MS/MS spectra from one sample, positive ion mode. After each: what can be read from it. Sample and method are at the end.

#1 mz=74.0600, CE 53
56.0499 = 1.000 "C3H6N+", 74.0601 = 0.794 "C3H8NO+ (precursor)", 57.0703 = 0.435, 57.0338 = 0.314 "C3H5O+", 57.0452 = 0.188
61.7157 = 0.070
-> Tentatively Aminoacetone, CC(=O)CN (C3H7NO, [M+H]+). Confidence 0.50. The spectrum may be mixed. Elutes at 810 s.
Structure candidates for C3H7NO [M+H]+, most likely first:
Aminoacetone, CC(=O)CN 50%
other 50%

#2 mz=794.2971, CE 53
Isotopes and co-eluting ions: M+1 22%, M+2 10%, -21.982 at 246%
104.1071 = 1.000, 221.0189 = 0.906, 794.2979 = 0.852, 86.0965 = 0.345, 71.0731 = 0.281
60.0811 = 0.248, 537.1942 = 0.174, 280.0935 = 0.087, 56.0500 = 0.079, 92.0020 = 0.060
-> Low-mass fragments fit 104.1071 C5H14NO+, 86.0965 C5H12N+, 60.0811 C3H10N+, 56.0500 C3H6N+. Possible markers: 104.1071 (choline), 86.0965 (leucine or isoleucine immonium). Elutes at 810 s.

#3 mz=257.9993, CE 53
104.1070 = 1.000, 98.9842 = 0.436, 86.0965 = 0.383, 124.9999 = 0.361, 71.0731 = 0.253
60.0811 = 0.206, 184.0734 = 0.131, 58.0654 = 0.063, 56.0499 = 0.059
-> Low-mass fragments fit 56.0499 C3H6N+. The spectrum may be mixed. Elutes at 811 s.

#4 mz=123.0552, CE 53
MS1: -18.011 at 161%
123.0554 = 1.000 "C6H7N2O+ (precursor)", 80.0496 = 0.369 "C5H6N+", 96.0443 = 0.156 "C5H6NO+", 95.0604 = 0.100 "C5H7N2+", 78.0339 = 0.055 "C5H4N+"
61.9705 = 0.041
-> Tentatively Nicotinamide, NC(=O)c1cccnc1 or a related isomer (C6H6N2O, [M+H]+). Class: Pyridines and derivatives. Confidence 0.60. Elutes at 811 s.
Structure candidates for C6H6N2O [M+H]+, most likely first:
Nicotinamide, NC(=O)c1cccnc1 45%
Isonicotinamide, NC(=O)c1ccncc1 4%
other 51%

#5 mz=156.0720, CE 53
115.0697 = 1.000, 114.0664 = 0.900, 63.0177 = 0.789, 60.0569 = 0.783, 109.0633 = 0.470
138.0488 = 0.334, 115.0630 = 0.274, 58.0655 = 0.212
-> Unknown. Elutes at 814 s.

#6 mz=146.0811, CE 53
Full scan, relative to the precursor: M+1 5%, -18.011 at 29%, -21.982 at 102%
62.9291 = 1.000, 110.0600 = 0.705 "C6H8NO+", 64.0161 = 0.610, 146.0809 = 0.604 "C6H12NO3+ (precursor)", 100.0760 = 0.511 "C5H10NO+"
82.0647 = 0.493 "C5H8N+", 105.0696 = 0.489, 81.0336 = 0.415 "C5H5O+", 84.0444 = 0.381 "C4H6NO+", 111.0446 = 0.371 "C6H7O2+"
83.0490 = 0.371 "C5H7O+", 80.0068 = 0.330
-> Ion formula C6H12NO3+; adduct and structure open. Confidence 0.95. Elutes at 814 s.
Structure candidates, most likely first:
6-aminocyclohex-4-ene-1,2,3-triol, NC1C=CC(O)C(O)C1O as [M+H]+ 12%
4-aminocyclohexane-1,2,3,5-tetrol, NC1C(O)CC(O)C(O)C1O as [M+H-H2O]+ 4%
other 84%

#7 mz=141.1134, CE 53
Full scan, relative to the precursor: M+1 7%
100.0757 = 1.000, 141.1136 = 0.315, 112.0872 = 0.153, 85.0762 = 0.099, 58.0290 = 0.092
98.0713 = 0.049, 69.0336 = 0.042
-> Ion formula C6H13N4+; adduct and structure open. Elutes at 814 s.

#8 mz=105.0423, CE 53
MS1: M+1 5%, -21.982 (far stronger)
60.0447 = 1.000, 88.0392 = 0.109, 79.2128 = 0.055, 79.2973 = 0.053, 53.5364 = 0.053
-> Ion formula probably C4H6N2Na+. This scan alone may not settle the call. Much of the strong signal is not assigned to this ion. Elutes at 814 s.

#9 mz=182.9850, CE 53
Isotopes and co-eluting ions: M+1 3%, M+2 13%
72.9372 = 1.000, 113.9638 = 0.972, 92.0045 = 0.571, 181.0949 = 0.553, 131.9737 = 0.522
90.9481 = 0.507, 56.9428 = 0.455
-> Reads as inorganic or metal-containing ion. Confidence 0.80. Elutes at 817 s.

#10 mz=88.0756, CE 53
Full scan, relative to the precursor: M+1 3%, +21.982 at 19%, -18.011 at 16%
88.0758 = 1.000 "C4H10NO+ (precursor)", 70.0653 = 0.283 "C4H8N+", 71.0128 = 0.254, 62.9369 = 0.022
-> Likely formula C4H9NO ([M+H]+, ion C4H10NO+). Confidence 0.78. Elutes at 817 s.
Structure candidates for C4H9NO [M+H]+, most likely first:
2-(1-Aziridinyl)ethanol, OCCN1CC1 33%
2-aminobut-3-en-2-ol, C=CC(C)(N)O 7%
(1-methylaziridin-2-yl)methanol, CN1CC1CO 5%
other 55%

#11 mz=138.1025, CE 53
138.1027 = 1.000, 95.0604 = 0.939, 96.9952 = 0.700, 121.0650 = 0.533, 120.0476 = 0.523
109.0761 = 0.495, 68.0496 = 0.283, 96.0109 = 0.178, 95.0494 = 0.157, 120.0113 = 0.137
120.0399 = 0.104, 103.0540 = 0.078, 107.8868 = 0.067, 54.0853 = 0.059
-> Likely formula C7H11N3 ([M+H]+, ion C7H12N3+). The spectrum may be mixed. Elutes at 817 s.

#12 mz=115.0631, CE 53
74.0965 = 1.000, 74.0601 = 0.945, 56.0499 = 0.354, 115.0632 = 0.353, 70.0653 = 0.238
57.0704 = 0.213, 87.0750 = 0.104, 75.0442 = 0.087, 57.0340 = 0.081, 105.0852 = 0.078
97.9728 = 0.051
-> Low-mass fragments fit 75.0442 C3H7O2+, 74.0601 C3H8NO+, 70.0653 C4H8N+, 57.0704 C4H9+, 57.0340 C3H5O+, 56.0499 C3H6N+. Possible markers: 70.0653 (proline immonium). The spectrum may be mixed. Elutes at 817 s.

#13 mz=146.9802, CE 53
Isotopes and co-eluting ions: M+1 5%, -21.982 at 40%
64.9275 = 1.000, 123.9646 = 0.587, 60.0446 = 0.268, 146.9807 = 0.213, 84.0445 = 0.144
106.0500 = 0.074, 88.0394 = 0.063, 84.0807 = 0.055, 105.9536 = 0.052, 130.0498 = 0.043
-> Reads as inorganic or metal-containing ion. Confidence 0.80. Elutes at 817 s.

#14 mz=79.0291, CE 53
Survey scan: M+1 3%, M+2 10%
52.0186 = 1.000 "C3H2N+", 79.0290 = 0.079 "C4H3N2+ (precursor)", 68.7669 = 0.059, 73.0954 = 0.057, 52.4936 = 0.045
53.2053 = 0.044, 50.8116 = 0.043
-> Likely formula C4H2N2 ([M+H]+, ion C4H3N2+). This scan alone may not settle the call. Confidence 0.78. Elutes at 817 s.

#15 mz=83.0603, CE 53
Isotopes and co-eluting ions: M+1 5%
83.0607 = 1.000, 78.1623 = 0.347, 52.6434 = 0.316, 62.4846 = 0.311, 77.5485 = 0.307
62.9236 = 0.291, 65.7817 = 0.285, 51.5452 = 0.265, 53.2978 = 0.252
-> Ion formula C4H7N2+; adduct and structure open. This scan alone may not settle the call. Much of the strong signal is not assigned to this ion. Elutes at 820 s.

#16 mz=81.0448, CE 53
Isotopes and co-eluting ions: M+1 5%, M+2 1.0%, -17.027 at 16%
54.0342 = 1.000 "C3H4N+", 81.0448 = 0.553 "C4H5N2+ (precursor)", 53.9979 = 0.383
-> Likely formula C4H4N2 ([M+H]+, ion C4H5N2+). Confidence 0.88. Elutes at 820 s.
Structure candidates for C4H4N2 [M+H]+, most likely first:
Pyrimidine, c1cncnc1 29%
Pyridazine, c1ccnnc1 7%
Pyrazine, c1cnccn1 7%
other 57%

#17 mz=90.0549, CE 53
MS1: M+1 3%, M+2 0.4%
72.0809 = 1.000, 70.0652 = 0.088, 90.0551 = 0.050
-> Ion formula C3H8NO2+; adduct and structure open. Much of the strong signal is not assigned to this ion. Elutes at 820 s.

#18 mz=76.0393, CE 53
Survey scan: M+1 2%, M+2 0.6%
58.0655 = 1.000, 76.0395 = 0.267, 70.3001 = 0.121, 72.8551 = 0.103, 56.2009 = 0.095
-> Ion formula C2H6NO2+; adduct and structure open. This scan alone may not settle the call. Much of the strong signal is not assigned to this ion. Elutes at 820 s.

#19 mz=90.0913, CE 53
72.0809 = 1.000 "C4H10N+", 90.0914 = 0.567 "C4H12NO+ (precursor)", 70.0653 = 0.106
-> [M+H]+ of C4H11NO, probably Dimethylethanolamine, CN(C)CCO. Class: Organonitrogen compounds. Confidence 0.77. The spectrum may be mixed. Elutes at 820 s.
Structure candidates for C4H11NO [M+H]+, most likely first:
Dimethylethanolamine, CN(C)CCO 77%
other 23%

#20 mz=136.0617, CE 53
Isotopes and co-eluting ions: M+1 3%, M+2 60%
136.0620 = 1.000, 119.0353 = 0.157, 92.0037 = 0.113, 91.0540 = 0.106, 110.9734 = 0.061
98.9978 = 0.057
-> Ion formula C5H6N5+; adduct and structure open. Elutes at 820 s.

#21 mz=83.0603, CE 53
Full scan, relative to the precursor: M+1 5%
56.0498 = 1.000 "C3H6N+", 64.1954 = 0.398, 50.7668 = 0.352
-> Tentatively Fomepizole, Cc1cn[nH]c1 (C4H6N2, [M+H]+). This scan alone may not settle the call. Confidence 0.60. Elutes at 823 s.
Structure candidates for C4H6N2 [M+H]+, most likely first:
Fomepizole, Cc1cn[nH]c1 60%
4-methylimidazole, Cc1cnc[nH]1 8%
other 32%

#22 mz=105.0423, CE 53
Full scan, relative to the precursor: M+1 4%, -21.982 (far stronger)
64.0160 = 1.000 "C2H3NNa+", 75.1028 = 0.084, 58.9273 = 0.078, 72.0133 = 0.076, 92.8841 = 0.076
51.9538 = 0.065
-> Ion formula probably C4H6N2Na+. Confidence 0.71. Elutes at 823 s.

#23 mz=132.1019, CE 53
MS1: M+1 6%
86.0965 = 1.000 "C5H12N+", 90.0551 = 0.305 "C3H8NO2+", 69.0701 = 0.101 "C5H9+", 132.1019 = 0.045 "C6H14NO2+ (precursor)", 86.0603 = 0.041 "C4H8NO+"
-> Tentatively Leucine, CC(C)CC(N)C(=O)O or a related isomer (C6H13NO2, [M+H]+). Class: Carboxylic acids and derivatives. Confidence 0.55. Elutes at 826 s.
Structure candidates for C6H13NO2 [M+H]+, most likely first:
Leucine, CC(C)CC(N)C(=O)O 55%
Isoleucine, CCC(C)C(N)C(=O)O 6%
other 39%

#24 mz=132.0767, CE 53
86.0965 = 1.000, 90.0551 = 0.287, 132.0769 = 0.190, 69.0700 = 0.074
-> Ion formula C4H10N3O2+; adduct and structure open. Much of the strong signal is not assigned to this ion. The spectrum may be mixed. Elutes at 826 s.

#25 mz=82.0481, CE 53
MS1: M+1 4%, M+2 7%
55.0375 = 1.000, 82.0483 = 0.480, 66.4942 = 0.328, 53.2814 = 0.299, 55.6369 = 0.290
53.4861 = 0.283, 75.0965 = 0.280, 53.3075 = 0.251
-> Ion formula C4H5N2+; adduct and structure open. What was isolated is the M+1 isotope of that ion. Elutes at 826 s.

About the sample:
Mass spectrometer: Thermo Q Exactive Orbitrap
Study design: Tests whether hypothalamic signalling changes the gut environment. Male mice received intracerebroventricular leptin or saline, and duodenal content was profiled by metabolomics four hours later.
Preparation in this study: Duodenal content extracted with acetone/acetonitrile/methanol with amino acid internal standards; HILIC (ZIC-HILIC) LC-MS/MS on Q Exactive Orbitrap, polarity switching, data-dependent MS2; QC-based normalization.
Run type: pooled QC
This injection: chromatography: HILIC; Merck SeQuant ZIC-HILIC (150 x 2.1 mm, 5 µm); treatment group: Quality Control; sample source: Quality Control
Title: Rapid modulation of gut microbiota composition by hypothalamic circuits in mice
